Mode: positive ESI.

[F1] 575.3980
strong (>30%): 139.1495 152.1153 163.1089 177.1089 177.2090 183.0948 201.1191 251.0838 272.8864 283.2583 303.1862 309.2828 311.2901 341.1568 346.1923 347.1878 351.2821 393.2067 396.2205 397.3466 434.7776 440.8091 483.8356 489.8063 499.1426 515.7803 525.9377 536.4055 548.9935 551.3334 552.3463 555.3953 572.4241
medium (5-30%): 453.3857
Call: Precursor loses HF to 555.3953. By mass alone: 139.1495 C10H19+. RT = 7.0 min

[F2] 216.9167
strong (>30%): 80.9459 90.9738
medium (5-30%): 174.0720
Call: Reads as inorganic or metal-containing ion. This scan alone may not settle the call. (p = 0.78). RT = 9.8 min

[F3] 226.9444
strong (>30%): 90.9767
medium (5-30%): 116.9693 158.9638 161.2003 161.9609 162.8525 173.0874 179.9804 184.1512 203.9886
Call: Reads as inorganic or metal-containing ion. This scan alone may not settle the call. (p = 0.72). RT = 9.7 min

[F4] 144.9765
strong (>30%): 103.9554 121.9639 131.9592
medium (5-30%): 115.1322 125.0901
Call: Reads as inorganic or metal-containing ion. This scan alone may not settle the call. (p = 0.74). RT = 8.2 min

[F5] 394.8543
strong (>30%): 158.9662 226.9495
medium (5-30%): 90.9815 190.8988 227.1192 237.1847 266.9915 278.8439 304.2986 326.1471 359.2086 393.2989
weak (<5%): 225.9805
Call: Reads as inorganic or metal-containing ion. This scan alone may not settle the call. (p = 0.77). RT = 9.9 min

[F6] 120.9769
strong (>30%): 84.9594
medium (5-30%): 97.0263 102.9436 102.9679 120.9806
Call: Reads as inorganic or metal-containing ion. This scan alone may not settle the call. (p = 0.77). RT = 6.0 min

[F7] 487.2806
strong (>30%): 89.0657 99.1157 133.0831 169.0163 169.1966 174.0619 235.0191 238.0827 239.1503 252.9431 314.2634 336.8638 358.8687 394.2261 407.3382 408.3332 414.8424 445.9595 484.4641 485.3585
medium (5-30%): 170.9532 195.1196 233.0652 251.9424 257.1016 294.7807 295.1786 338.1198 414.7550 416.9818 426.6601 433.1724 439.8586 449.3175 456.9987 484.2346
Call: By mass alone: 169.1966 C12H25+, 99.1157 C7H15+. RT = 6.3 min

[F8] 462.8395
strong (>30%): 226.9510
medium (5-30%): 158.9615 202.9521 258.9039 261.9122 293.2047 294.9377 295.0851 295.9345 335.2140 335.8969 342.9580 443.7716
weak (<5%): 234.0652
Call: Reads as inorganic or metal-containing ion. This scan alone may not settle the call. (p = 0.61). RT = 9.9 min

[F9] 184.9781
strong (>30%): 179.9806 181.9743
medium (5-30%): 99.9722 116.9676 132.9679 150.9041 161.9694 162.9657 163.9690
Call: Reads as inorganic or metal-containing ion. This scan alone may not settle the call. (p = 0.76). RT = 9.4 min

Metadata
Source: Homo sapiens
Mass spectrometer: maXis
This injection: clinical group: healthy; method: C18 reverse phase, ESI positive, maXis; material: facial skin swab; extract: ethanol-water 1:1
Data set: Shiseido skin samples
